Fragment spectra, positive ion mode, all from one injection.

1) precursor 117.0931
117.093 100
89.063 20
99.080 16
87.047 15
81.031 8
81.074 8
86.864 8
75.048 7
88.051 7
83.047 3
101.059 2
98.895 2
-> Ion formula C6H13O2+; adduct and structure open. This scan alone may not settle the call. Retention time: 3.4 min.

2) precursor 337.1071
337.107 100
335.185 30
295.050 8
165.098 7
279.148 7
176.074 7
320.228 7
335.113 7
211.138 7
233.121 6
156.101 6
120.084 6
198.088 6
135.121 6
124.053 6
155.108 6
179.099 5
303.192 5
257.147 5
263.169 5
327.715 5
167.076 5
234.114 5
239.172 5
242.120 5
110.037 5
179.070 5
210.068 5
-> Best ion formula, uncertain: C18H18NaO5+. This scan alone may not settle the call. Retention time: 3.4 min.

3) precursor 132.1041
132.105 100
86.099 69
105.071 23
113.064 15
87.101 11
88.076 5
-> Neutral losses: CH2O2 to 86.099. Small ions: 88.076 C4H10NO+. Retention time: 3.4 min.

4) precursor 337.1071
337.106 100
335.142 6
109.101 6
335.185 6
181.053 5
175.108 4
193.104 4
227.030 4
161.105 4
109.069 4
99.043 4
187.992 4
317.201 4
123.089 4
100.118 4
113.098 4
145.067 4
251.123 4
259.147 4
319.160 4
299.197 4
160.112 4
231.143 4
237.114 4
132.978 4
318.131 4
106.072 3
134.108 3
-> Best ion formula, uncertain: C18H18NaO5+. Another ion of the same compound would help confirm this. Retention time: 3.4 min.

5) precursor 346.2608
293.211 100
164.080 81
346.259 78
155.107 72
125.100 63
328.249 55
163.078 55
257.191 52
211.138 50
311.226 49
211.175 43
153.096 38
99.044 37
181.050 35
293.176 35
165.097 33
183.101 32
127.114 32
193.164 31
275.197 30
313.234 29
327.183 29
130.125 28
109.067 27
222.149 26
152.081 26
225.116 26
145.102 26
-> Best ion formula, uncertain: C18H36NO5+. Retention time: 3.5 min.

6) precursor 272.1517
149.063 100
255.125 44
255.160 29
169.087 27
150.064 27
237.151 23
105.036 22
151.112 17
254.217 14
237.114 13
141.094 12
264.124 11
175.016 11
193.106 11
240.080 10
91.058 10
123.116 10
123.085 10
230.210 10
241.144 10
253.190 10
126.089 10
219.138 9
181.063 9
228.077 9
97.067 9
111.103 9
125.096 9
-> Tentatively 2-[2-(2-hydroxyethoxy)ethoxy]ethyl benzoate, O=C(OCCOCCOCCO)c1ccccc1 (C13H18O5, [M+NH4]+). This scan alone may not settle the call. Estimated probability 0.69. Retention time: 3.5 min.
Fragment ions: 97.067: C6H9O+ loss of C7H13NO4; 105.036: C7H5O+ loss of C6H17NO4; 125.096: C8H13O+ loss of C5H9NO4; 141.094: C8H13O2+ loss of C5H9NO3; 149.063: C9H9O2+ loss of C4H13NO3; 151.112: C10H15O+ loss of C3H7NO4; 169.087: C9H13O3+ loss of C4H9NO2; 237.114: C13H17O4+ loss of H2O + NH3; 255.125: C13H19O5+ loss of NH3
Ranked candidates for C13H18O5 [M+NH4]+: 2-[2-(2-hydroxyethoxy)ethoxy]ethyl benzoate, O=C(OCCOCCOCCO)c1ccccc1 (69%); other (31%)

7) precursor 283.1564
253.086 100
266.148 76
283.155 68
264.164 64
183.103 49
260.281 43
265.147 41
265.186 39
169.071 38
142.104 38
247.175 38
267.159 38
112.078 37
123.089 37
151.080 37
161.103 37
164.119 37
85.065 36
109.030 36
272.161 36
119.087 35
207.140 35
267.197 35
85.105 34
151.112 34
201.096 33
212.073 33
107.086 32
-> Best ion formula, uncertain: C15H23O5+. This scan alone may not settle the call. Much of the strong signal is not assigned to this ion. Retention time: 3.5 min.

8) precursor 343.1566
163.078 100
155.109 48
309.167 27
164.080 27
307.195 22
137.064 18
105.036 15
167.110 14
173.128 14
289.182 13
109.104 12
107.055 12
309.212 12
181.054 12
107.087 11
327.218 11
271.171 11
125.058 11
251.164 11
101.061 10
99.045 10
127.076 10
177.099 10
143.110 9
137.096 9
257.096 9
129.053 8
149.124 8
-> Likely formula C20H22O5 ([M+H]+, ion C20H23O5+). Estimated probability 0.81. Retention time: 3.5 min.
Fragment ions: 99.045: C5H7O2+; 101.061: C5H9O2+; 105.036: C7H5O+; 107.087: C8H11+; 127.076: C7H11O2+; 137.096: C9H13O+; 155.109: C9H15O2+ loss of C11H8O3; 163.078: C10H11O2+ loss of C10H12O3; 167.110: C10H15O2+ loss of C10H8O3; 257.096: C19H13O+ loss of CH10O4; 271.171: C18H23O2+ loss of C2O3
Ranked candidates for C20H22O5 [M+H]+: Di(propylene glycol) dibenzoate, CC(COCC(C)OC(=O)c1ccccc1)OC(=O)c1ccccc1 (21%); other (79%)

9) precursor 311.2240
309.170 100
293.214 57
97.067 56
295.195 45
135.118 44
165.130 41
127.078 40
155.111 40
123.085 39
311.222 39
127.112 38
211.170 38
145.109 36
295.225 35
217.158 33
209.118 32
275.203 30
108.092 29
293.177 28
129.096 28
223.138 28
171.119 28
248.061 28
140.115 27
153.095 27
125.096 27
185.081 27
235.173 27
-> Best ion formula, uncertain: C18H31O4+. Retention time: 3.5 min.

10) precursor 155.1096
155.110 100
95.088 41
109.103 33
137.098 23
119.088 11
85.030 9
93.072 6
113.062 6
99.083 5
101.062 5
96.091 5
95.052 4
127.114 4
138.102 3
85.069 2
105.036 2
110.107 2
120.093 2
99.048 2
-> Likely formula C9H14O2 ([M+H]+, ion C9H15O2+). Estimated probability 0.89. Retention time: 3.5 min.
Fragment ions: 85.030: C4H5O2+ loss of C5H10; 93.072: C7H9+ loss of C2H6O2; 95.052: C6H7O+ loss of C3H8O; 95.088: C7H11+ loss of C2H4O2; 101.062: C5H9O2+ loss of C4H6; 109.103: C8H13+ loss of CH2O2; 113.062: C6H9O2+ loss of C3H6; 119.088: C9H11+ loss of 2 H2O; 127.114: C8H15O+ loss of CO; 137.098: C9H13O+ loss of H2O; 155.110: C9H15O2+ precursor
Ranked candidates for C9H14O2 [M+H]+: 5-pent-1-enyloxolan-2-one, CCCC=CC1CCC(=O)O1 (14%); 5-(3-methylbut-1-enyl)oxolan-2-one, CC(C)C=CC1CCC(=O)O1 (4%); other (82%)

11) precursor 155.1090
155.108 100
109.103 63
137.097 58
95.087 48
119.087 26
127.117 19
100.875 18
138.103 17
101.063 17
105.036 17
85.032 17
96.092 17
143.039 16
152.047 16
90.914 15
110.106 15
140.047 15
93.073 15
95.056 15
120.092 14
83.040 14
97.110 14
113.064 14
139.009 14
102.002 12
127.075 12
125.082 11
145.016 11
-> Ion formula C9H15O2+; adduct and structure open. Retention time: 3.6 min.

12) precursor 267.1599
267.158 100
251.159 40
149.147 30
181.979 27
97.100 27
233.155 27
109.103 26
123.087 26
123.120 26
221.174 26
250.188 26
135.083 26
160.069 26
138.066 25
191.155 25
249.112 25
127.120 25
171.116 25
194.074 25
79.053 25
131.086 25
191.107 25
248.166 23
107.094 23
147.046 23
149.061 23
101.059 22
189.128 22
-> Best ion formula, uncertain: C15H23O4+. This scan alone may not settle the call. Retention time: 3.6 min.

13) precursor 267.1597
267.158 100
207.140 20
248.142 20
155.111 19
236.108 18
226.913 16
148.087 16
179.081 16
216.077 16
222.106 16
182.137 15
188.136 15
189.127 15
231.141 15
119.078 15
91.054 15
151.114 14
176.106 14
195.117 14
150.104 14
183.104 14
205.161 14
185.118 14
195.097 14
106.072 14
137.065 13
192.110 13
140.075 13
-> Best ion formula, uncertain: C15H23O4+. Much of the strong signal is not assigned to this ion. Retention time: 3.6 min.

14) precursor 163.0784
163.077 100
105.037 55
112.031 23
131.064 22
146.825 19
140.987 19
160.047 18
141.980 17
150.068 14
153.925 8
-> Best ion formula, uncertain: C10H11O2+. This scan alone may not settle the call. Much of the strong signal is not assigned to this ion. Retention time: 3.6 min.

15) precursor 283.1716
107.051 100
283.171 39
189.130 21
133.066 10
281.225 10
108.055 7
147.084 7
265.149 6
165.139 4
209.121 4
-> Best ion formula, uncertain: C19H23O2+. This scan alone may not settle the call. Estimated probability 0.80. Retention time: 3.6 min.
Fragment ions: 107.051: C7H7O+ loss of C12H16O; 133.066: C9H9O+ loss of C10H14O; 189.130: C13H17O+ loss of C6H6O; 283.171: C19H23O2+ precursor

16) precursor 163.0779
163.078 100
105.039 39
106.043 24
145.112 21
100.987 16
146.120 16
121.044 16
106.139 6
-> Best ion formula, uncertain: C10H11O2+. This scan alone may not settle the call. Retention time: 3.7 min.

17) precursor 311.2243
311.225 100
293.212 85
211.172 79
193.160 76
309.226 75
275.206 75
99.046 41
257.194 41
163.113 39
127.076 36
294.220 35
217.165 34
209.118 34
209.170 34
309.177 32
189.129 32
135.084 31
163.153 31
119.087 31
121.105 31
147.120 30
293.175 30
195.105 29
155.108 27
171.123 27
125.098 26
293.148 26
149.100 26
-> Best ion formula, uncertain: C18H31O4+. Estimated probability 0.89. Retention time: 3.8 min.
Fragment ions: 99.046: C5H7O2+; 119.087: C9H11+ loss of C9H20O4; 125.098: C8H13O+ loss of C10H18O3; 127.076: C7H11O2+ loss of C11H20O2; 147.120: C11H15+ loss of C7H16O4; 155.108: C9H15O2+ loss of C9H16O2; 163.113: C11H15O+ loss of C7H16O3; 193.160: C13H21O+ loss of C5H10O3; 195.105: C11H15O3+ loss of C7H16O; 209.118: C12H17O3+ loss of C6H14O; 211.172: C13H23O2+ loss of C5H8O2; 257.194: C18H25O+ loss of 3 H2O; 293.212: C18H29O3+ loss of H2O; 311.225: C18H31O4+ precursor

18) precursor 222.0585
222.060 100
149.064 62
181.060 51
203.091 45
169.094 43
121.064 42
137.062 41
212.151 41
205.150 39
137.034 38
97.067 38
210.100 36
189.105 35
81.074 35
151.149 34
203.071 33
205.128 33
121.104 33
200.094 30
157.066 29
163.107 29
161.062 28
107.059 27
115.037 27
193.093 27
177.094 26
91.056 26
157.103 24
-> Best ion formula, uncertain: C9H13NNaO2S+. Another ion of the same compound would help confirm this. Much of the strong signal is not assigned to this ion. Retention time: 3.8 min.

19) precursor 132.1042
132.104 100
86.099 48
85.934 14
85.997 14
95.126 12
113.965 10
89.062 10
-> Ion formula C6H14NO2+; adduct and structure open. This scan alone may not settle the call. Retention time: 3.8 min.

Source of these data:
Species: Homo sapiens
Instrument: maXis
Preparation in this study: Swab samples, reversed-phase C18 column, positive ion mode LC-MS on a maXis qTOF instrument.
Material: skin swab, navel
Method: C18 column, positive mode, maXis
Title: Surferbiome Morocco
